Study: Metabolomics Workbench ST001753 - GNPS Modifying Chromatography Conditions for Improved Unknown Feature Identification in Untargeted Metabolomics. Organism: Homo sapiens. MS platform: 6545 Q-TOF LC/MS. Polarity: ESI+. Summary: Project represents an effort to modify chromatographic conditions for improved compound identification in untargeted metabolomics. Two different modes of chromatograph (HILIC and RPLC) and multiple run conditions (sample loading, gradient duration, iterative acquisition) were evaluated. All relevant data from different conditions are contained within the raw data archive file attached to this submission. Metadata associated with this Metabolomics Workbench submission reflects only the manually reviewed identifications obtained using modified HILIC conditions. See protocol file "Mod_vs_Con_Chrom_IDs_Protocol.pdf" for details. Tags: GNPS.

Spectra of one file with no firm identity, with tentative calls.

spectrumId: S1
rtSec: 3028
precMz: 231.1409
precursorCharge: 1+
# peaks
MZ: 156.890; y: 18
MZ: 153.126; y: 4; label: C10H17O+ (loss of C2H6OS)
MZ: 135.117; y: 22; label: C10H15+ (loss of C2H8O2S)
MZ: 114.029; y: 4
MZ: 111.117; y: 9; label: C8H15+ (loss of C4H8O2S)
MZ: 111.080; y: 11; label: C7H11O+ (loss of C5H12OS)
MZ: 109.100; y: 6
MZ: 107.085; y: 20; label: C8H11+ (loss of C4H12O2S)
MZ: 97.064; y: 16; label: C6H9O+ (loss of C6H14OS)
MZ: 95.086; y: 12; label: C7H11+ (loss of C5H12O2S)
MZ: 93.070; y: 17; label: C7H9+ (loss of C5H14O2S)
MZ: 84.959; y: 7
MZ: 83.086; y: 15; label: C6H11+ (loss of C6H12O2S)
MZ: 83.050; y: 8; label: C5H7O+ (loss of C7H16OS)
MZ: 81.070; y: 11; label: C6H9+ (loss of C6H14O2S)
MZ: 79.054; y: 7; label: C6H7+ (loss of C6H16O2S)
MZ: 73.030; y: 5
MZ: 69.070; y: 100; label: C5H9+ (loss of C7H14O2S)
MZ: 69.034; y: 5; label: C4H5O+ (loss of C8H18OS)
MZ: 61.011; y: 14; label: C2H5S+ (loss of C10H18O2)
MZ: 57.070; y: 13; label: C4H9+ (loss of C8H14O2S)
MZ: 57.033; y: 5; label: C3H5O+ (loss of C9H18OS)
MZ: 55.054; y: 22; label: C4H7+ (loss of C8H16O2S)
MZ: 55.019; y: 13
MZ: 43.054; y: 10; label: C3H7+ (loss of C9H16O2S)
MZ: 41.039; y: 11; label: C3H5+ (loss of C9H18O2S)
-> Best ion formula, uncertain: C12H23O2S+. Another ion of the same compound would help confirm this. Confidence 0.85.

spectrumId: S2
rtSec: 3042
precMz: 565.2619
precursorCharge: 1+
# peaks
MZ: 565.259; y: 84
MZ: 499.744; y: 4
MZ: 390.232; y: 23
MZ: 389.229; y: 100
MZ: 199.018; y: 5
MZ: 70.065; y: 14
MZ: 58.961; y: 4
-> Precursor loses C6H8O6 to 389.229. Low-mass fragments fit 70.065 C4H8N+.

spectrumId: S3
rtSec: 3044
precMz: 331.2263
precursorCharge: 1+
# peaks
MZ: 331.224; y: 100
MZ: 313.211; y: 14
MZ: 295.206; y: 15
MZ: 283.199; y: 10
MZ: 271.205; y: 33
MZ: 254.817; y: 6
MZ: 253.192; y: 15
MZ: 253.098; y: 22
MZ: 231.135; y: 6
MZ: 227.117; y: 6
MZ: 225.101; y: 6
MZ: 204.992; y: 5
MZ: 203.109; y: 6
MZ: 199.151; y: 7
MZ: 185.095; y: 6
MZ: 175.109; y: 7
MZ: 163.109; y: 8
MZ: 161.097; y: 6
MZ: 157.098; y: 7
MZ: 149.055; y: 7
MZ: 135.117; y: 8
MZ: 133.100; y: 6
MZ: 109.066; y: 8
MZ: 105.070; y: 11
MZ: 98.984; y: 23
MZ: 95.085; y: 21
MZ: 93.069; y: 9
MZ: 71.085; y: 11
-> Ion formula C21H31O3+; adduct and structure open.

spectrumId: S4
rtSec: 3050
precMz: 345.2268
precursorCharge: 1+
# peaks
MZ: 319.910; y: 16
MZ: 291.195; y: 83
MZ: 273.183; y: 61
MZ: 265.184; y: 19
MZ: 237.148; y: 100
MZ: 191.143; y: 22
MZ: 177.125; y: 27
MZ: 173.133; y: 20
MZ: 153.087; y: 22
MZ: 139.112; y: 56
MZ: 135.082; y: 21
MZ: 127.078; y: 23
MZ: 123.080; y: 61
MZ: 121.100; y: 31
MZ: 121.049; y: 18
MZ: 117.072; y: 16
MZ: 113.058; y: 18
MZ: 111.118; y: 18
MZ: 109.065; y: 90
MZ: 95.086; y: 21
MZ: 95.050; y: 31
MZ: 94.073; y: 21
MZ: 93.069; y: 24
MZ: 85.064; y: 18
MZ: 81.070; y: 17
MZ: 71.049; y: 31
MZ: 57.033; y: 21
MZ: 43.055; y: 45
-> Best ion formula, uncertain: C18H33O6+.

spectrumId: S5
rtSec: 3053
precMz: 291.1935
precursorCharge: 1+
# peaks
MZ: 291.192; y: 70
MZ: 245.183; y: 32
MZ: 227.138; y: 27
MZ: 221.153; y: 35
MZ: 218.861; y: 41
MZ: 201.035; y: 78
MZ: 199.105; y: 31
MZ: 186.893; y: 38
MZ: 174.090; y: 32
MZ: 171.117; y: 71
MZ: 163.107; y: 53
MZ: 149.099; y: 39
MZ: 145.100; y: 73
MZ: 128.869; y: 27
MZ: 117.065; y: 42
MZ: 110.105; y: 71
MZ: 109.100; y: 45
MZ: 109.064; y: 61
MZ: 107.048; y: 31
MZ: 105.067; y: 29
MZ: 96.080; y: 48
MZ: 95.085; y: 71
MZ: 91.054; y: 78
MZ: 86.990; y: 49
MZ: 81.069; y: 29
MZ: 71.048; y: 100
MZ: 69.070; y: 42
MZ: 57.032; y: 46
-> Low-mass fragments fit 96.080 C6H10N+, 95.085 C7H11+, 91.054 C7H7+, 81.069 C6H9+, 69.070 C5H9+.

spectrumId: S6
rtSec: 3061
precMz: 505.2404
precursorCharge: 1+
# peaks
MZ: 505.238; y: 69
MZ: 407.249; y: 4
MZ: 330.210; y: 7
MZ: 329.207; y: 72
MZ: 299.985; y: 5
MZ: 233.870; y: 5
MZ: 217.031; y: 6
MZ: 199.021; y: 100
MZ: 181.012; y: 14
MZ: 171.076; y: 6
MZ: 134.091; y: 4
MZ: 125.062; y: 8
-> Precursor loses C6H8O6 to 329.207. Low-mass fragments fit 171.076 C7H11N2O3+.

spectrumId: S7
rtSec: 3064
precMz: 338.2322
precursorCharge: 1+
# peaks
MZ: 338.231; y: 39; label: precursor
MZ: 279.156; y: 6
MZ: 177.126; y: 15; label: C12H17O+ (loss of C7H15NO3)
MZ: 159.115; y: 6
MZ: 157.048; y: 5
MZ: 144.099; y: 6
MZ: 135.116; y: 19; label: C10H15+
MZ: 133.101; y: 6; label: C10H13+
MZ: 121.062; y: 6
MZ: 93.071; y: 6
MZ: 91.055; y: 4
MZ: 85.029; y: 100; label: C4H5O2+
MZ: 81.070; y: 11; label: C6H9+
MZ: 79.054; y: 17; label: C6H7+
MZ: 60.081; y: 25; label: C3H10N+
MZ: 55.054; y: 4; label: C4H7+
-> Likely formula C19H31NO4 ([M+H]+, ion C19H32NO4+). Confidence 0.78.

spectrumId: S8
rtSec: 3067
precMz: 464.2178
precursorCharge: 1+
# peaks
MZ: 464.216; y: 100; label: precursor
MZ: 447.240; y: 1
MZ: 446.204; y: 2
MZ: 404.197; y: 2; label: C24H26N3O3+ (loss of C2H4O2)
MZ: 343.128; y: 2; label: C18H19N2O5+ (loss of C8H11N)
MZ: 298.124; y: 2
MZ: 297.122; y: 25; label: C17H17N2O3+ (loss of C9H13NO2)
MZ: 271.205; y: 1
MZ: 134.059; y: 1
MZ: 108.080; y: 1; label: C7H10N+
-> Likely formula C26H29N3O5 ([M+H]+, ion C26H30N3O5+). Class: Tetrapyrroles and derivatives. Confidence 0.80.

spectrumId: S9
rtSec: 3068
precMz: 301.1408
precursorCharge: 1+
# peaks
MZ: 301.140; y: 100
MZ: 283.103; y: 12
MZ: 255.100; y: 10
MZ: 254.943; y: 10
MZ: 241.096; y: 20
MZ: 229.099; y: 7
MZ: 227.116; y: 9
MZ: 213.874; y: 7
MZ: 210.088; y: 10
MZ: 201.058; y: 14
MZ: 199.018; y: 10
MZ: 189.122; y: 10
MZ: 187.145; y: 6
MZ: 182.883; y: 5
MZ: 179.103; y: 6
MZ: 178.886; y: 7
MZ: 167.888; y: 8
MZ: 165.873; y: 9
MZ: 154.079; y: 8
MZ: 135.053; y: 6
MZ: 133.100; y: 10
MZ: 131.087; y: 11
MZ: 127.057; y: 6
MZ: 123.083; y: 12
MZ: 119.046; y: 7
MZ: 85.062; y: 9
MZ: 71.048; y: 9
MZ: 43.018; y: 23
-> Best ion formula, uncertain: C16H22NaO4+.

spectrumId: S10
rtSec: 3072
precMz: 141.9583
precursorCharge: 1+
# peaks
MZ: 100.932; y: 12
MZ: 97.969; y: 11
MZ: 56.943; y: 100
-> Reads as inorganic or metal-containing ion. Confidence 0.80.

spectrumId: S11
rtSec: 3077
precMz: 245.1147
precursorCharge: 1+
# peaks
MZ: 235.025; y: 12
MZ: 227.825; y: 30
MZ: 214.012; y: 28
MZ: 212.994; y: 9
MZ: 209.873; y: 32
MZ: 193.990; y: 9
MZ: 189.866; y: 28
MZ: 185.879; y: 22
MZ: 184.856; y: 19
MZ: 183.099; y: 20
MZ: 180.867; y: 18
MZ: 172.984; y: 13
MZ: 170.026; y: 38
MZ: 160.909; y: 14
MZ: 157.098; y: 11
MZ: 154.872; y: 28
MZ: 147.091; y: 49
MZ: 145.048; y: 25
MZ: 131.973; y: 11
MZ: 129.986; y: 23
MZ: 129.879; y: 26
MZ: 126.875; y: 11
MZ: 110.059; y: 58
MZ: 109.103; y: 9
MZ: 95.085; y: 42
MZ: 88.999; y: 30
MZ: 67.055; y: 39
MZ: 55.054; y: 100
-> Best ion formula, uncertain: C13H18NaO3+. Much of the strong signal is not assigned to this ion.

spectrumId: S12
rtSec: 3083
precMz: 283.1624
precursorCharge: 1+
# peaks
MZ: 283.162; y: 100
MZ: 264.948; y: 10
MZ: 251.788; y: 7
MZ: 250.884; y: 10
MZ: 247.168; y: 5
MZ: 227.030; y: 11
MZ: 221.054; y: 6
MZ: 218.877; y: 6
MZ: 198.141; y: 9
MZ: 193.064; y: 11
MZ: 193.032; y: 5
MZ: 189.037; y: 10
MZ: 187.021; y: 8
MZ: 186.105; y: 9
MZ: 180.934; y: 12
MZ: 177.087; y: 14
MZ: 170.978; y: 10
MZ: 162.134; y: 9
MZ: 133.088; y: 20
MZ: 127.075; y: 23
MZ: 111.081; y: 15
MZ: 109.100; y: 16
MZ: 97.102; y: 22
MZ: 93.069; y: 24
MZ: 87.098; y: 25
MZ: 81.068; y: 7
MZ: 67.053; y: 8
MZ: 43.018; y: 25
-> Low-mass fragments fit 111.081 C7H11O+, 97.102 C7H13+, 43.018 C2H3O+.

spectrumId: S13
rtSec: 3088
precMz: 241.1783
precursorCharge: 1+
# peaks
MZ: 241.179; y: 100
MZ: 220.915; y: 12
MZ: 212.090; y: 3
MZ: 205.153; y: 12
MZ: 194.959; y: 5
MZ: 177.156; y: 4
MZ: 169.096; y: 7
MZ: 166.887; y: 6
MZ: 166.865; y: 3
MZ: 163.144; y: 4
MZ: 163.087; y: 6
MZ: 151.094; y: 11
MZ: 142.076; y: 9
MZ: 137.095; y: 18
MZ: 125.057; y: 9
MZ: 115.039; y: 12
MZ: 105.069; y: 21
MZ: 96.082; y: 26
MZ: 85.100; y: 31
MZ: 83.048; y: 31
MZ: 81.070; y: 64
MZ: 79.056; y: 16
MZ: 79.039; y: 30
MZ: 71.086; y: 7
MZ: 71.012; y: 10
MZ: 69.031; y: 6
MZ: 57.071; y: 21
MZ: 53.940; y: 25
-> Low-mass fragments fit 115.039 C5H7O3+, 85.100 C6H13+, 81.070 C6H9+, 79.039 C2H7O3+, 71.086 C5H11+, 71.012 C3H3O2+.

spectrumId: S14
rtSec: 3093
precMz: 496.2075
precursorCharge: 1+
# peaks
MZ: 496.206; y: 100; label: precursor
MZ: 479.202; y: 6
MZ: 478.197; y: 61; label: C26H28N3O6+ (loss of H2O)
MZ: 468.212; y: 27; label: C25H30N3O6+ (loss of CO)
MZ: 460.177; y: 5
MZ: 452.025; y: 2
MZ: 451.212; y: 5
MZ: 450.203; y: 38; label: C25H28N3O5+ (loss of CH2O2)
MZ: 433.177; y: 2
MZ: 432.187; y: 3
MZ: 404.187; y: 3
MZ: 390.183; y: 3
MZ: 380.745; y: 3
MZ: 378.174; y: 4
MZ: 377.171; y: 8; label: C19H25N2O6+ (loss of C7H5NO)
MZ: 362.127; y: 2; label: C24H16N3O+ (loss of C2H14O6)
MZ: 320.112; y: 3; label: C16H18NO6+ (loss of C10H12N2O)
MZ: 317.091; y: 5; label: C19H13N2O3+ (loss of C7H17NO4)
MZ: 283.105; y: 6
MZ: 232.119; y: 3
MZ: 184.075; y: 3; label: C12H10NO+
MZ: 142.936; y: 5
-> Likely formula C26H29N3O7 ([M+H]+, ion C26H30N3O7+). Confidence 0.78.

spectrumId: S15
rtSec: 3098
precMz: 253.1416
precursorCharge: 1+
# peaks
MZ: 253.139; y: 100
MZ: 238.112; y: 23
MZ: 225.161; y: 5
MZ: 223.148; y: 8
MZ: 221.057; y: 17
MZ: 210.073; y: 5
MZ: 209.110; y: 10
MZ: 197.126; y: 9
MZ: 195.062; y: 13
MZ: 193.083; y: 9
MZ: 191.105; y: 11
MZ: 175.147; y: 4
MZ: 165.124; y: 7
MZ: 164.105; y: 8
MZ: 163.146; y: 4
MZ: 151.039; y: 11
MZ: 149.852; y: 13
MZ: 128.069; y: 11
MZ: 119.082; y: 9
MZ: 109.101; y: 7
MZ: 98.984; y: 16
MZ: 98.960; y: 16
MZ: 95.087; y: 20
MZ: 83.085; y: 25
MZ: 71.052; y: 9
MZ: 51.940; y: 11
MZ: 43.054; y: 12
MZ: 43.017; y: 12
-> Low-mass fragments fit 109.101 C8H13+, 83.085 C6H11+, 43.054 C3H7+, 43.017 C2H3O+.

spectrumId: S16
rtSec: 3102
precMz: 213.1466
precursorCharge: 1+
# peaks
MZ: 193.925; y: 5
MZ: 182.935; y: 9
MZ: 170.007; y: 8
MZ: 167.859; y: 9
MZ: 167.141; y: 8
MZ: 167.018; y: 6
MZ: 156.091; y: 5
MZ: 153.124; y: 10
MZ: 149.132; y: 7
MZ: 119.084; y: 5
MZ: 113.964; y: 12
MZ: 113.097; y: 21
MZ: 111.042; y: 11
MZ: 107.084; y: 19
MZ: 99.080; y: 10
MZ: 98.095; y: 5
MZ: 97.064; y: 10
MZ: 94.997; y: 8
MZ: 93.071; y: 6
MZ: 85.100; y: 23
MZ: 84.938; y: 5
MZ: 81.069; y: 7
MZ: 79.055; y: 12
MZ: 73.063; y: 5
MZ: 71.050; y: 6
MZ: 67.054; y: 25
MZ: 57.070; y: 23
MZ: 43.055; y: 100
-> Low-mass fragments fit 149.132 C11H17+, 85.100 C6H13+, 81.069 C6H9+, 67.054 C5H7+, 57.070 C4H9+, 43.055 C3H7+.

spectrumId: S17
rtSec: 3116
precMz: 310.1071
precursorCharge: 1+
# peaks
MZ: 310.107; y: 41; label: precursor
MZ: 292.096; y: 100; label: C18H14NO3+ (loss of H2O)
MZ: 250.085; y: 37; label: C16H12NO2+ (loss of C2H4O2)
MZ: 222.091; y: 12; label: C15H12NO+ (loss of C3H4O3)
MZ: 120.045; y: 5; label: C7H6NO+ (loss of C11H10O3)
MZ: 119.049; y: 54; label: C8H7O+ (loss of C10H9NO3)
MZ: 103.054; y: 16; label: C8H7+
-> Tentatively O=C(O)CCc1nc(-c2ccc(O)cc2)c(-c2ccccc2)o1 (C18H15NO4, [M+H]+). Class: Azoles. Confidence 0.54.
Possible structures for C18H15NO4 [M+H]+ (probability): O=C(O)CCc1nc(-c2ccc(O)cc2)c(-c2ccccc2)o1, p=0.54; O=C(O)CCc1nc(-c2ccccc2)c(-c2ccc(O)cc2)o1, p=0.11; something else, p=0.35

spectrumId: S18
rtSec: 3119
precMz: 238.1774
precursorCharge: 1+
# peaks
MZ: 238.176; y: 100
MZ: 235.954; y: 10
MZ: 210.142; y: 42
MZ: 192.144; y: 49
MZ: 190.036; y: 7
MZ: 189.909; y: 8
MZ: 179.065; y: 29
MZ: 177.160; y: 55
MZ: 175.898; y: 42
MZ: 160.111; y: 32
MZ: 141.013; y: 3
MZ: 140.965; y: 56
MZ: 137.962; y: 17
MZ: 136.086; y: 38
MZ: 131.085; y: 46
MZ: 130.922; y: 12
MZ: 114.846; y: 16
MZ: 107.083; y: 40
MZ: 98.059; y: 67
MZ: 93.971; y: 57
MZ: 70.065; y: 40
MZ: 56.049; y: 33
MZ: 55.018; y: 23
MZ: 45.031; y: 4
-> Low-mass fragments fit 70.065 C4H8N+, 56.049 C3H6N+.

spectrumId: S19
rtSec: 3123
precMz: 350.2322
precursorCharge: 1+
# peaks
MZ: 350.232; y: 49; label: precursor
MZ: 291.155; y: 14
MZ: 219.174; y: 11; label: C15H23O+ (loss of C5H9NO3)
MZ: 161.131; y: 39; label: C12H17+ (loss of C8H15NO4)
MZ: 132.063; y: 5
MZ: 85.028; y: 100; label: C4H5O2+
MZ: 60.081; y: 15; label: C3H10N+
-> Likely formula C20H31NO4 ([M+H]+, ion C20H32NO4+). Class: Fatty Acyls. Confidence 0.75.
Possible structures for C20H31NO4 [M+H]+ (probability): CC(C)Cc1ccc(C(C)C(=O)OC(CC(=O)[O-])C[N+](C)(C)C)cc1 (in silico), p=0.15; something else, p=0.85
